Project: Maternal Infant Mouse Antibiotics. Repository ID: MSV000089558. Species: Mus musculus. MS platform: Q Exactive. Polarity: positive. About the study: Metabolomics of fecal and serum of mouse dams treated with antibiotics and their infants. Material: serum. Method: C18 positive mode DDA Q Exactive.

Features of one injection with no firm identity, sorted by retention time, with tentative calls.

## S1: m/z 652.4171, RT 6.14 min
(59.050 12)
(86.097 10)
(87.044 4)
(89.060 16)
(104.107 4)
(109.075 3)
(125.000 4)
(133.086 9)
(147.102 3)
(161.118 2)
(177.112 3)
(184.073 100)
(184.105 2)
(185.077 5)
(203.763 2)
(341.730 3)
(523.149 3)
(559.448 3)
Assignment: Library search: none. No formula scored well. Small ions: 133.086 C6H13O3+, 89.060 C4H9O2+, 86.097 C5H12N+, 59.050 C3H7O+.

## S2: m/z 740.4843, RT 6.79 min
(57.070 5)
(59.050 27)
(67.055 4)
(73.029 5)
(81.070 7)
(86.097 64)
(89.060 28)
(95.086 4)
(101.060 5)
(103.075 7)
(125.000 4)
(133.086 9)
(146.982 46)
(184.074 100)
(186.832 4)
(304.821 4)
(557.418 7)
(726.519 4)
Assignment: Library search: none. Ranked ion formulas (unconfirmed): C38H72NNaO9P+ (86% of fragment height). Small ions: 133.086 C6H13O3+, 103.075 C5H11O2+, 89.060 C4H9O2+, 86.097 C5H12N+, 81.070 C6H9+, 73.029 C3H5O2+, 59.050 C3H7O+, 57.070 C4H9+.

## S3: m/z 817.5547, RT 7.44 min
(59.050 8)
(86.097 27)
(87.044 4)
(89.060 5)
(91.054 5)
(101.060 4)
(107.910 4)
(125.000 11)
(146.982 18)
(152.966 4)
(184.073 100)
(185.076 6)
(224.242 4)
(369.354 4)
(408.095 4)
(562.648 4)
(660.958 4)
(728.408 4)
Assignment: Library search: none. No formula scored well. Small ions: 91.054 C7H7+, 86.097 C5H12N+, 59.050 C3H7O+.
